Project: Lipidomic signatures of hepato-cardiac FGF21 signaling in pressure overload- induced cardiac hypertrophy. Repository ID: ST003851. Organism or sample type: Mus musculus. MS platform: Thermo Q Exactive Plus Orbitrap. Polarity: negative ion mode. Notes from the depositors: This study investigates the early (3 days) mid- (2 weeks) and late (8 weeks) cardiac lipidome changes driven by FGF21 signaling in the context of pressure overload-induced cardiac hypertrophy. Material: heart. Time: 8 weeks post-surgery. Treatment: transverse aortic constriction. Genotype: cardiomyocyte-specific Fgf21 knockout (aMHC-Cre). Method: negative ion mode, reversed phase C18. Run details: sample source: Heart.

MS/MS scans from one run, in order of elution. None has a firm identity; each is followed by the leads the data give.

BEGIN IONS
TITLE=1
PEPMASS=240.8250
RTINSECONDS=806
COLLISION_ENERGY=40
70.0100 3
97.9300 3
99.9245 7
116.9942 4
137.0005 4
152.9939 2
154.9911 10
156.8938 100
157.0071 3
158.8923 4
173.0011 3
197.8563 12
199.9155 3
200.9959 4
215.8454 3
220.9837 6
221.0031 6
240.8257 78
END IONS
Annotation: Likely inorganic or metal-containing ion. Estimated probability 0.80.

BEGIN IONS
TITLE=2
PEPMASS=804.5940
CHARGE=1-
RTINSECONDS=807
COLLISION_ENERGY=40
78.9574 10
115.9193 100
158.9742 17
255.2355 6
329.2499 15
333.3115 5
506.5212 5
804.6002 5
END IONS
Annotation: The ion is C47H83NO7P-. A better scan would help confirm this. Some main peaks are unassigned, so the spectrum may be mixed.

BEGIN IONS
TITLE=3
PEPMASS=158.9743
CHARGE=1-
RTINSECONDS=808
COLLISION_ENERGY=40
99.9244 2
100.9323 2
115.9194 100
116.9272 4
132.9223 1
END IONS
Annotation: Likely inorganic or metal-containing ion. Estimated probability 0.80.

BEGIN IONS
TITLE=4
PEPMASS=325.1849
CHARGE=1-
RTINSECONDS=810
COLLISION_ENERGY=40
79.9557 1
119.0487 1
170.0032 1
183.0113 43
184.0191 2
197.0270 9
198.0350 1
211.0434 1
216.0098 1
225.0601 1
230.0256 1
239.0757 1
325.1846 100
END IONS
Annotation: [M-H]- of C18H30O3S; a weak lead is 4-dodecan-6-ylbenzenesulfonic acid, CCCCCCC(CCCCC)c1ccc(S(=O)(=O)O)cc1 or something close to it. Class: Benzene and substituted derivatives. Estimated probability 0.52.
Structure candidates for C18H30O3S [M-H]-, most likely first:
4-dodecan-3-ylbenzenesulfonic acid, CCCCCCCCCC(CC)c1ccc(S(=O)(=O)O)cc1 0.30
4-dodecan-2-ylbenzenesulfonic acid, CCCCCCCCCCC(C)c1ccc(S(=O)(=O)O)cc1 0.09
4-dodecan-6-ylbenzenesulfonic acid, CCCCCCC(CCCCC)c1ccc(S(=O)(=O)O)cc1 0.03
4-(4,6,8-trimethylnonan-3-yl)benzenesulfonic acid, CCC(c1ccc(S(=O)(=O)O)cc1)C(C)CC(C)CC(C)C 0.03
other 0.55
Annotated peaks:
183.0113 = C8H7O3S-
197.0270 = C9H9O3S-
325.1846 = precursor

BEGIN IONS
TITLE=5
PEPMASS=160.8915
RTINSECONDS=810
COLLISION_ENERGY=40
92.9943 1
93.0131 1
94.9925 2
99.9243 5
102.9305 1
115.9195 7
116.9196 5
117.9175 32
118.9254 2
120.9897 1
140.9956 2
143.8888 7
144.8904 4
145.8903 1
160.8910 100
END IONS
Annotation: Likely inorganic or metal-containing ion. Estimated probability 0.80.

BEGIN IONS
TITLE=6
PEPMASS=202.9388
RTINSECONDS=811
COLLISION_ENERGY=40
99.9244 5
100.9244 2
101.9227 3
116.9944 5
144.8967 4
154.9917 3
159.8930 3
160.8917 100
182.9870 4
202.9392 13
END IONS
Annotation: Likely inorganic or metal-containing ion. Estimated probability 0.80.

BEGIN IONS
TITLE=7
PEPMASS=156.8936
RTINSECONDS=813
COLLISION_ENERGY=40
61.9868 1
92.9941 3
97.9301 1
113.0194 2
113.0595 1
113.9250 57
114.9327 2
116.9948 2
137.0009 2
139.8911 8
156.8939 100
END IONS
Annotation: Likely inorganic or metal-containing ion. Estimated probability 0.80.

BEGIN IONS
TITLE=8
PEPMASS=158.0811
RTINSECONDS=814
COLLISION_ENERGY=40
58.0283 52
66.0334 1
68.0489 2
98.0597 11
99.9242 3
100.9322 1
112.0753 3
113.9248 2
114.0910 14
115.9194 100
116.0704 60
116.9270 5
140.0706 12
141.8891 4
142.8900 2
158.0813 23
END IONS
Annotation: Neutral losses: H2O to 140.0706, C2H2O to 116.0704, CO2 to 114.0910, C2H4O2 to 98.0597.

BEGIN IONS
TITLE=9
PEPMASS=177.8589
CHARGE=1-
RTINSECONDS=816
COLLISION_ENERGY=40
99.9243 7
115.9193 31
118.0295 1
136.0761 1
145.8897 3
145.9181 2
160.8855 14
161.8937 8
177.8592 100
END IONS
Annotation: Likely inorganic or metal-containing ion. Estimated probability 0.80.

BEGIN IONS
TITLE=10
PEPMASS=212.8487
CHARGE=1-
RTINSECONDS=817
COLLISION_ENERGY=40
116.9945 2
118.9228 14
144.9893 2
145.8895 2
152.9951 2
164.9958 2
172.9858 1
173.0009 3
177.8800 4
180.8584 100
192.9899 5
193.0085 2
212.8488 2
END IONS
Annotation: Likely inorganic or metal-containing ion. Estimated probability 0.80. The spectrum may be mixed.

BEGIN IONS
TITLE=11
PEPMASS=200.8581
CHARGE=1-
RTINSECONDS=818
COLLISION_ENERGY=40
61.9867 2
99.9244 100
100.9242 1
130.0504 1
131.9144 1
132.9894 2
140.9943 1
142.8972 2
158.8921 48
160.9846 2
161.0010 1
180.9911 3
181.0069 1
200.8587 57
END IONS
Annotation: Likely inorganic or metal-containing ion. Estimated probability 0.80.

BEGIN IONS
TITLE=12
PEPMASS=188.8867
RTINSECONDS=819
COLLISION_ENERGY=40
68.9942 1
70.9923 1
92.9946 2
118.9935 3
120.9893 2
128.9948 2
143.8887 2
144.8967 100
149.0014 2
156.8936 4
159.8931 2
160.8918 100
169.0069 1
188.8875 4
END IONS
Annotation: Likely inorganic or metal-containing ion. Estimated probability 0.80.

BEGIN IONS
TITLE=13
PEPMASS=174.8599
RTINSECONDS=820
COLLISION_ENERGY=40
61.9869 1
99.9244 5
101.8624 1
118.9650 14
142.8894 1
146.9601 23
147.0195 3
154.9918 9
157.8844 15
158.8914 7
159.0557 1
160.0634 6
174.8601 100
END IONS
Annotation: Likely inorganic or metal-containing ion. Estimated probability 0.80.

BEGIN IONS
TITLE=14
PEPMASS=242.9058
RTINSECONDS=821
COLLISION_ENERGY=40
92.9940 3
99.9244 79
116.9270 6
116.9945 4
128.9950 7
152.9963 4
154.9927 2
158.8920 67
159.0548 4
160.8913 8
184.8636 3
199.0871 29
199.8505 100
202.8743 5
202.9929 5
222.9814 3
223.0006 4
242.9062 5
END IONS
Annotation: Likely inorganic or metal-containing ion. Estimated probability 0.80. The spectrum may be mixed.

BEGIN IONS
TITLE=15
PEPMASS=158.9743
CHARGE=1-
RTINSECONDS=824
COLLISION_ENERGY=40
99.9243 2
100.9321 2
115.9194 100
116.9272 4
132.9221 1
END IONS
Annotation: Likely inorganic or metal-containing ion. Estimated probability 0.80.
